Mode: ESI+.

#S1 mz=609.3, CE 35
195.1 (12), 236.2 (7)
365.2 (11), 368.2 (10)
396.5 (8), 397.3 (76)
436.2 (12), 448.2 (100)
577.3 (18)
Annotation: Tentative composition C33H41N2O9+. The call may need more than this one scan. Observed at 54.3 min.
Chance of each structure for C33H40N2O9 [M+H]+: 51% Reserpine, COC(=O)C1C2CC3c4[nH]c5cc(OC)ccc5c4CCN3CC2CC(OC(=O)c2cc(OC)c(OC)c(OC)c2)C1OC | 6% Methoserpidine, COC(=O)C1C2CC3c4[nH]c5ccc(OC)cc5c4CCN3CC2CC(OC(=O)c2cc(OC)c(OC)c(OC)c2)C1OC | 43% other

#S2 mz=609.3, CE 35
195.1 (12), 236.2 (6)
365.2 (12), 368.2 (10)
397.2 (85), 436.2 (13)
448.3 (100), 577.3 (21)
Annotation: Tentative composition C33H41N2O9+. The call may need more than this one scan. Observed at 52.8 min.
Chance of each structure for C33H40N2O9 [M+H]+: 51% Reserpine, COC(=O)C1C2CC3c4[nH]c5cc(OC)ccc5c4CCN3CC2CC(OC(=O)c2cc(OC)c(OC)c(OC)c2)C1OC | 6% Methoserpidine, COC(=O)C1C2CC3c4[nH]c5ccc(OC)cc5c4CCN3CC2CC(OC(=O)c2cc(OC)c(OC)c(OC)c2)C1OC | 43% other

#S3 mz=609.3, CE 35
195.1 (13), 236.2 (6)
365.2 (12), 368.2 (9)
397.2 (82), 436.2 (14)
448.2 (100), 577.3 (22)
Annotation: Tentative composition C33H41N2O9+. The call may need more than this one scan. Observed at 52.0 min.
Chance of each structure for C33H40N2O9 [M+H]+: 51% Reserpine, COC(=O)C1C2CC3c4[nH]c5cc(OC)ccc5c4CCN3CC2CC(OC(=O)c2cc(OC)c(OC)c(OC)c2)C1OC | 6% Methoserpidine, COC(=O)C1C2CC3c4[nH]c5ccc(OC)cc5c4CCN3CC2CC(OC(=O)c2cc(OC)c(OC)c(OC)c2)C1OC | 43% other

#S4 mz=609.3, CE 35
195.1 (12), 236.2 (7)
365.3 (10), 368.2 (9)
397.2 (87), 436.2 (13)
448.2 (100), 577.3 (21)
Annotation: [M+H]+ of C33H40N2O9; best candidate, uncertain: Reserpine, COC(=O)C1C2CC3c4[nH]c5cc(OC)ccc5c4CCN3CC2CC(OC(=O)c2cc(OC)c(OC)c(OC)c2)C1OC. The call may need more than this one scan. Observed at 50.4 min.
Chance of each structure for C33H40N2O9 [M+H]+: 51% Reserpine, COC(=O)C1C2CC3c4[nH]c5cc(OC)ccc5c4CCN3CC2CC(OC(=O)c2cc(OC)c(OC)c(OC)c2)C1OC | 7% Methoserpidine, COC(=O)C1C2CC3c4[nH]c5ccc(OC)cc5c4CCN3CC2CC(OC(=O)c2cc(OC)c(OC)c(OC)c2)C1OC | 42% other

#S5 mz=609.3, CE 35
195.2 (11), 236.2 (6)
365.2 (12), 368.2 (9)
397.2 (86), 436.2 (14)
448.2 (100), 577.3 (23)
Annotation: Tentative composition C33H41N2O9+. The call may need more than this one scan. Observed at 51.2 min.
Chance of each structure for C33H40N2O9 [M+H]+: 57% Reserpine, COC(=O)C1C2CC3c4[nH]c5cc(OC)ccc5c4CCN3CC2CC(OC(=O)c2cc(OC)c(OC)c(OC)c2)C1OC | 7% Methoserpidine, COC(=O)C1C2CC3c4[nH]c5ccc(OC)cc5c4CCN3CC2CC(OC(=O)c2cc(OC)c(OC)c(OC)c2)C1OC | 36% other

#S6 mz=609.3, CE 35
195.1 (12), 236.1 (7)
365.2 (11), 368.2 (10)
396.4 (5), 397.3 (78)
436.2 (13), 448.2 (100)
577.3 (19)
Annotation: Tentative composition C33H41N2O9+. The call may need more than this one scan. Observed at 53.7 min.
Chance of each structure for C33H40N2O9 [M+H]+: 51% Reserpine, COC(=O)C1C2CC3c4[nH]c5cc(OC)ccc5c4CCN3CC2CC(OC(=O)c2cc(OC)c(OC)c(OC)c2)C1OC | 6% Methoserpidine, COC(=O)C1C2CC3c4[nH]c5ccc(OC)cc5c4CCN3CC2CC(OC(=O)c2cc(OC)c(OC)c(OC)c2)C1OC | 43% other

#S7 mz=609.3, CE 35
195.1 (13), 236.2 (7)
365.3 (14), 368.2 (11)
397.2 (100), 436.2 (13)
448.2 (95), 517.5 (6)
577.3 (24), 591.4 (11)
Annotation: Tentative composition C33H41N2O9+. The call may need more than this one scan. Observed at 48.8 min.

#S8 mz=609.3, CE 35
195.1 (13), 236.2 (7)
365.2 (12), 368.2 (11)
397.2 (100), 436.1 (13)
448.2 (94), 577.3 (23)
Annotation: [M+H]+ of C33H40N2O9; best candidate, uncertain: Reserpine, COC(=O)C1C2CC3c4[nH]c5cc(OC)ccc5c4CCN3CC2CC(OC(=O)c2cc(OC)c(OC)c(OC)c2)C1OC. The call may need more than this one scan. Observed at 48.1 min.
Chance of each structure for C33H40N2O9 [M+H]+: 52% Reserpine, COC(=O)C1C2CC3c4[nH]c5cc(OC)ccc5c4CCN3CC2CC(OC(=O)c2cc(OC)c(OC)c(OC)c2)C1OC | 7% Methoserpidine, COC(=O)C1C2CC3c4[nH]c5ccc(OC)cc5c4CCN3CC2CC(OC(=O)c2cc(OC)c(OC)c(OC)c2)C1OC | 41% other

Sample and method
The study covers: Glycyrrhiza glabra, Glycyrrhiza pallidiflora, Glycyrrhiza uralensis
Acquired on: LTQ-FT (Thermo Fisher Scientific)
This injection: organism: Glycyrrhiza uralensis; isolate: KDRI2022_SE34_GU0001; tissue: leaf
Study: Comparison of leaf metabolits among Glycyrrhiza species
